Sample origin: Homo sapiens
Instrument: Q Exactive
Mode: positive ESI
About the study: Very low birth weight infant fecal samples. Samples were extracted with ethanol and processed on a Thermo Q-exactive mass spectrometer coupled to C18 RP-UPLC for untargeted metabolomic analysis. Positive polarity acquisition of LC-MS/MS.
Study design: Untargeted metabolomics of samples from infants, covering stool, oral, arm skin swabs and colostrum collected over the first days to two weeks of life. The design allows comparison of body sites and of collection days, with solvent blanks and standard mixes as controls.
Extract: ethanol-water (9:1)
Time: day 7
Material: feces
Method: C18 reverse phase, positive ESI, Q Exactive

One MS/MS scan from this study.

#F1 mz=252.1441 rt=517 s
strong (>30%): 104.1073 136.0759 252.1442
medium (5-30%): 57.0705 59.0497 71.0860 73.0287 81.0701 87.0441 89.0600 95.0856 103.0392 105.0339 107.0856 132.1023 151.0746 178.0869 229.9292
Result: Fragment formulas: 136.0759 C8H10NO+, 132.1023 C6H14NO2+, 104.1073 C5H14NO+, 95.0856 C7H11+, 87.0441 C4H7O2+, 57.0705 C4H9+. Likely formula C10H22NO6 ([M]+, ion C10H22NO6+). (p = 0.73).
Ranked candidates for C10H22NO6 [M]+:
- C[N+](C)(C)CCOC(=O)C(O)C(O)C(O)CO (in silico) 0.19
- other 0.81
